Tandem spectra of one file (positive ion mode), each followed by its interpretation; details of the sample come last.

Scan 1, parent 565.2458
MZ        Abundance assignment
159.0806  9         C11H11O+
175.0154  3
193.0415  6
205.0414  2
213.1642  6         C16H21+
215.1432  28        C15H19O+
223.0519  65        C11H12O3P+
231.0785  2
241.0626  7         C11H14O4P+
241.1950  2
243.1745  5         C17H23O+
271.2058  32        C19H27O+
279.1144  56        C15H20O3P+
297.1248  9         C15H22O4P+
335.1772  17        C19H28O3P+
377.0916  9         C15H23O7P2+
397.0602  11        C17H19O7P2+
453.1226  58        C21H27O7P2+
509.1852  100       C25H35O7P2+ (loss of C4H8)
565.2481  29        precursor
Result: Tentative composition C29H43O7P2+. RT = 37.2 min

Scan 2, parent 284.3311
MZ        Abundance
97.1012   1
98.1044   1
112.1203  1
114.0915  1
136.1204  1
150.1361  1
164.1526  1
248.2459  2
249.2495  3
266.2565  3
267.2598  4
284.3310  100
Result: Unassigned. RT = 36.6 min

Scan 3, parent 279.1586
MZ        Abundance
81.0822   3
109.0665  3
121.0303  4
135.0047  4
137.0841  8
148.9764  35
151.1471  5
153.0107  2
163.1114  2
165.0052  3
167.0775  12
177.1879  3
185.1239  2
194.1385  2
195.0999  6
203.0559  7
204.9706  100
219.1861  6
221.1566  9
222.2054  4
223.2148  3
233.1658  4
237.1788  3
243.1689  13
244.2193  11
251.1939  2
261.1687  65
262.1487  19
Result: Composition C16H23O4+; not identified further. This scan alone may not settle the call. Much of the strong signal is not assigned to this ion. RT = 36.7 min

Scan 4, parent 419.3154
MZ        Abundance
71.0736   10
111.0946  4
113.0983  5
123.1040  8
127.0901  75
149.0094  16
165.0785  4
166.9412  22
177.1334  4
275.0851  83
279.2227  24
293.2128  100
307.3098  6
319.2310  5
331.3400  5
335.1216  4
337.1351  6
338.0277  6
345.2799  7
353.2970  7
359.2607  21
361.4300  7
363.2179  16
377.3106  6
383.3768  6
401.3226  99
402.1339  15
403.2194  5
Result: Tentative composition C26H43O4+. This scan alone may not settle the call. Much of the strong signal is not assigned to this ion. RT = 36.8 min

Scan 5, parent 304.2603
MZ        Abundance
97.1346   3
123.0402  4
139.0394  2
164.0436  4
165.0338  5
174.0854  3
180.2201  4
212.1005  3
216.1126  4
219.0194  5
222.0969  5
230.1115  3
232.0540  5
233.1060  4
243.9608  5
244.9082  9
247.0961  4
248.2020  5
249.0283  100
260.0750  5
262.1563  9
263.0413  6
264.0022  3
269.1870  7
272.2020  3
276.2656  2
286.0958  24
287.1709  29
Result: Tentative composition C18H35NNaO+. Another ion of the same compound would help confirm this. Much of the strong signal is not assigned to this ion. RT = 37.0 min

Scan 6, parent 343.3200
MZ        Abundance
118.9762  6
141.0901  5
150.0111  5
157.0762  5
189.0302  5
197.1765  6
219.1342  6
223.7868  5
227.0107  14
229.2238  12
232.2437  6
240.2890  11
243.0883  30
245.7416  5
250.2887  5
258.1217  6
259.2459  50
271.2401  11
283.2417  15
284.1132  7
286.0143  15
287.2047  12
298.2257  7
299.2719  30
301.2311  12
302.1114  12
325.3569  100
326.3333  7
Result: Tentative composition C21H43O3+. This scan alone may not settle the call. Much of the strong signal is not assigned to this ion. RT = 36.4 min

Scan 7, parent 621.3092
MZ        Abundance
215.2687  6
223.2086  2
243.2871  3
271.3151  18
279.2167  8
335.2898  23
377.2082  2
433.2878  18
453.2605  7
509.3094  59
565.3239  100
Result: Composition C33H51O7P2+; not identified further. This scan alone may not settle the call. RT = 37.1 min

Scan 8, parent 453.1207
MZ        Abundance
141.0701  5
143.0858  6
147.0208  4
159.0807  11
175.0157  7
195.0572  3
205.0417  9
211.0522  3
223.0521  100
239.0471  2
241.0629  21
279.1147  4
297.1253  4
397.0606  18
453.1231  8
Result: Ranked ion formulas (unconfirmed): C21H27O7P2+ (100% of fragment height). Precursor loses C4H8 to 397.0606. By mass alone: 143.0858 C11H11+. RT = 37.4 min

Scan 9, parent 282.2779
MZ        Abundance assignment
95.0853   8         C7H11+
97.0646   4         C6H9O+
97.1010   13        C7H13+
100.0755  5         C5H10NO+
109.1011  7         C8H13+
111.0804  5         C7H11O+
111.1168  9         C8H15+
114.0913  10        C6H12NO+
121.1012  7         C9H13+
123.1168  4         C9H15+
125.0961  5         C8H13O+
128.1070  9         C7H14NO+
135.1169  11        C10H15+
139.1119  5         C9H15O+
142.1228  6         C8H16NO+
149.1326  10        C11H17+
156.1384  5         C9H18NO+
163.1483  7
170.1541  4         C10H20NO+
177.1638  5
184.1697  4         C11H22NO+ (loss of C7H14)
191.1795  4
198.1854  4         C12H24NO+ (loss of C6H12)
212.2011  3         C13H26NO+ (loss of C5H10)
226.2166  3         C14H28NO+ (loss of C4H8)
247.2422  37        C18H31+ (loss of H2O + NH3)
265.2528  31        C18H33O+ (loss of NH3)
282.2792  100       precursor
Result: A weak lead: FA 18:1 amide, C18H35NO, [M+H]+. RT = 37.5 min

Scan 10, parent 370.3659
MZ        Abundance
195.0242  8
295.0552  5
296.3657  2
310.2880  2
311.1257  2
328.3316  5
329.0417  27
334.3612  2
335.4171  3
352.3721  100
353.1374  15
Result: Tentative composition C23H48NO2+. This scan alone may not settle the call. Much of the strong signal is not assigned to this ion. RT = 36.4 min

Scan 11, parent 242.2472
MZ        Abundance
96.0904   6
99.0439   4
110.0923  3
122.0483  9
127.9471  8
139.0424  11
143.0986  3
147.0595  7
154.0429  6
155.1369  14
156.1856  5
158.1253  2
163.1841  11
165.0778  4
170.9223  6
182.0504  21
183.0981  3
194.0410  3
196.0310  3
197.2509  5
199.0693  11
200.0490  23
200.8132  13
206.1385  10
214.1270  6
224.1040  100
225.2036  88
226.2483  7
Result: Tentative composition C15H32NO+. This scan alone may not settle the call. Much of the strong signal is not assigned to this ion. RT = 36.5 min

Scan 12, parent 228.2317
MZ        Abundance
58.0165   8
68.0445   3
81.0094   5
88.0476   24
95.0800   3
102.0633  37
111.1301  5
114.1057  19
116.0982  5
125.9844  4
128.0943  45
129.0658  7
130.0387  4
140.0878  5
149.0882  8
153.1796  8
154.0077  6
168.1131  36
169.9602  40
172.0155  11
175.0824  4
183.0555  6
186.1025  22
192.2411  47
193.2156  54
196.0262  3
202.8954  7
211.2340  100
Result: Tentative composition C14H30NO+. This scan alone may not settle the call. Much of the strong signal is not assigned to this ion. RT = 36.5 min

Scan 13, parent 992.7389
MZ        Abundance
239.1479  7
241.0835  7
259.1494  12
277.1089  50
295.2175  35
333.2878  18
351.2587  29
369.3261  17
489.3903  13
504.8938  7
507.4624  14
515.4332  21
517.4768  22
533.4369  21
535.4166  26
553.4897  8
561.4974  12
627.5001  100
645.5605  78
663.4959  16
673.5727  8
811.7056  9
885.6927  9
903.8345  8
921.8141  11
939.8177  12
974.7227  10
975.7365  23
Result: Tentative composition C57H102NO12+. This scan alone may not settle the call. RT = 36.6 min

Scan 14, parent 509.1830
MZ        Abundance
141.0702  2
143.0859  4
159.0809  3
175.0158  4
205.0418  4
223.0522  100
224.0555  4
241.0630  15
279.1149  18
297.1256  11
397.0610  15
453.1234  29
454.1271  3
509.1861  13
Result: Likely metal adduct ion. RT = 37.2 min

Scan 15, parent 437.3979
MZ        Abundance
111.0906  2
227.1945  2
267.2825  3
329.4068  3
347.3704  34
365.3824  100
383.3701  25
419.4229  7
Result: Tentative composition C28H53O3+. This scan alone may not settle the call. Much of the strong signal is not assigned to this ion. RT = 36.6 min

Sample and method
Organism or sample type: Homo sapiens
MS platform: LTQ Orbitrap Velos
Treatment: icMERS-CoV infection
Method: lipidomics, positive mode
Time: 12 hours
Material: Calu-3 2B4 cells
Data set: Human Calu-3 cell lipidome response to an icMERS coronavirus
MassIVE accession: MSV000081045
